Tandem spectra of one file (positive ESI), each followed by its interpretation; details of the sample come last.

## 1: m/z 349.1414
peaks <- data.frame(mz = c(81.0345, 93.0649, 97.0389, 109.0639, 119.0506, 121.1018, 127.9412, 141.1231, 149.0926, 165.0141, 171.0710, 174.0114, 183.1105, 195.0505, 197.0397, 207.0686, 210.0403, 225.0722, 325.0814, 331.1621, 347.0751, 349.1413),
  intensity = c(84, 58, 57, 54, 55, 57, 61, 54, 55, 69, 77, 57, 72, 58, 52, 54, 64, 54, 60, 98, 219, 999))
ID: The ion is C20H22NaO4+. This ion alone may not settle the call. Retention time: 228 s.

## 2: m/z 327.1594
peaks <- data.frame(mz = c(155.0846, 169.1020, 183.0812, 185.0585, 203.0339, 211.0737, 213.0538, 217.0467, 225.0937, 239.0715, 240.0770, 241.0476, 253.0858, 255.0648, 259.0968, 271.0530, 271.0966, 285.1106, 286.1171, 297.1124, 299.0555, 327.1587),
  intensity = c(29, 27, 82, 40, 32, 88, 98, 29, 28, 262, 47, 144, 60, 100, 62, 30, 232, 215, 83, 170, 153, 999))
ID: Likely formula C20H22O4 ([M+H]+, ion C20H23O4+). (p = 0.96). Retention time: 228 s.
Possible structures for C20H22O4 [M+H]+ (probability): Dentatin, C=CC(C)(C)c1c2c(c(OC)c3ccc(=O)oc13)C=CC(C)(C)O2: 0.29; C=CC(C)(C)c1c(OC)c2c(c3ccc(=O)oc13)OC(C)(C)C=C2: 0.17; other: 0.54
Peak formulas, by exact mass: 155.0846 = C12H11+; 169.1020 = C13H13+; 183.0812 = C13H11O+; 203.0339 = C11H7O4+; 213.0538 = C13H9O3+; 253.0858 = C16H13O3+ (loss of C4H10O); 255.0648 = C15H11O4+ (loss of C5H12); 259.0968 = C15H15O4+ (loss of C5H8); 271.0966 = C16H15O4+ (loss of C4H8); 285.1106 = C17H17O4+ (loss of C3H6); 297.1124 = C18H17O4+ (loss of C2H6); 327.1587 = C20H23O4+ precursor

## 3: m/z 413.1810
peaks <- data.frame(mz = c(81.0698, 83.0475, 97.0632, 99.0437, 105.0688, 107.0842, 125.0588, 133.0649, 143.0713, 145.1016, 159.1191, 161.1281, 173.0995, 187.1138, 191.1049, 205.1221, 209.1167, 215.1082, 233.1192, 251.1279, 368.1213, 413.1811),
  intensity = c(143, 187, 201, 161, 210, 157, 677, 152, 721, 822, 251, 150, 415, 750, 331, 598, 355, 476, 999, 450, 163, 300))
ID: Tentative composition C20H29O9+. Retention time: 228 s.

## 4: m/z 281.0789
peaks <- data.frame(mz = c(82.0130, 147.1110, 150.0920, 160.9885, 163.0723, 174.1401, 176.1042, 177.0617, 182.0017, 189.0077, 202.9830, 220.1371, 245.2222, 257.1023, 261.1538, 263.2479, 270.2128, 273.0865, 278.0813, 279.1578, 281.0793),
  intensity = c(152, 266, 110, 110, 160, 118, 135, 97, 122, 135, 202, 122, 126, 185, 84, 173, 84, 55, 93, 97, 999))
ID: Tentative composition C15H14NaO4+. This scan alone may not settle the call. Much of the strong signal is not assigned to this ion. Retention time: 229 s.

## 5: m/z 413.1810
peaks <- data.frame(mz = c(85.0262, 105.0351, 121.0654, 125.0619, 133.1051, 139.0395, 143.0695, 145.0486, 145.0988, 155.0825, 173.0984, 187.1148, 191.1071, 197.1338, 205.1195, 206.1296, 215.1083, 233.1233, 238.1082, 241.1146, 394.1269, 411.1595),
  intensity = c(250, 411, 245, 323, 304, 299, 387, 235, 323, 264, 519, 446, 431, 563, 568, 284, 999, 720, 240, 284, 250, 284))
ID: Tentative composition C20H29O9+. This scan alone may not settle the call. Much of the strong signal is not assigned to this ion. Retention time: 229 s.

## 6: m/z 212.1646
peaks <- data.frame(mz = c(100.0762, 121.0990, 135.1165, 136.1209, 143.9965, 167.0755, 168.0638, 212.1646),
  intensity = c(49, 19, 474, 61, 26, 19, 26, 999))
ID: The ion is C12H22NO2+. This scan alone may not settle the call. (p = 0.98). Retention time: 230 s.
Peak formulas, by exact mass: 100.0762 = C5H10NO+; 135.1165 = C10H15+ (loss of C2H7NO2); 212.1646 = C12H22NO2+ precursor

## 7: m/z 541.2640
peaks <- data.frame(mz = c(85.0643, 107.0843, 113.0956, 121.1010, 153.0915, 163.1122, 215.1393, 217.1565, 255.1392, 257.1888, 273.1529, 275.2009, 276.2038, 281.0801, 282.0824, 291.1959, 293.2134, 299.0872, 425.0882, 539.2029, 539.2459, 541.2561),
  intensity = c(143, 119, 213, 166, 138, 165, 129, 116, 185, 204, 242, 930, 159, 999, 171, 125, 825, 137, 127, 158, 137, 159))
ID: Likely formula C27H40O11 ([M+H]+, ion C27H41O11+). This scan alone may not settle the call. (p = 0.73). Retention time: 231 s.
Peak formulas, by exact mass: 85.0643 = C5H9O+; 113.0956 = C7H13O+; 121.1010 = C9H13+; 153.0915 = C9H13O2+; 163.1122 = C11H15O+; 257.1888 = C18H25O+; 275.2009 = C18H27O2+; 281.0801 = C17H13O4+; 291.1959 = C18H27O3+

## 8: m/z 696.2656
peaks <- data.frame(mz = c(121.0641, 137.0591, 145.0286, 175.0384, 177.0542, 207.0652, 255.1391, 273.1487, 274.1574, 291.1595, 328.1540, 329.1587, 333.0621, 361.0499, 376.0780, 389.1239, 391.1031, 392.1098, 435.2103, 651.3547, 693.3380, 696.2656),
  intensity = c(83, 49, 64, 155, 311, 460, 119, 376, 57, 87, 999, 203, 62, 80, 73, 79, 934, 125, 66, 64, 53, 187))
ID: Tentative composition C36H42NO13+. This scan alone may not settle the call. (p = 0.68). Retention time: 232 s.
Peak formulas, by exact mass: 121.0641 = C8H9O+; 137.0591 = C8H9O2+; 145.0286 = C9H5O2+; 175.0384 = C10H7O3+; 177.0542 = C10H9O3+; 207.0652 = C11H11O4+; 273.1487 = C17H21O3+; 274.1574 = C20H20N+; 291.1595 = C17H23O4+; 328.1540 = C19H22NO4+; 389.1239 = C20H21O8+; 391.1031 = C19H19O9+; 392.1098 = C19H20O9+•; 435.2103 = C34H27+; 696.2656 = C36H42NO13+ precursor

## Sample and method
Organism or sample type: Citrus sinensis
MS platform: maXis 4G
Preparation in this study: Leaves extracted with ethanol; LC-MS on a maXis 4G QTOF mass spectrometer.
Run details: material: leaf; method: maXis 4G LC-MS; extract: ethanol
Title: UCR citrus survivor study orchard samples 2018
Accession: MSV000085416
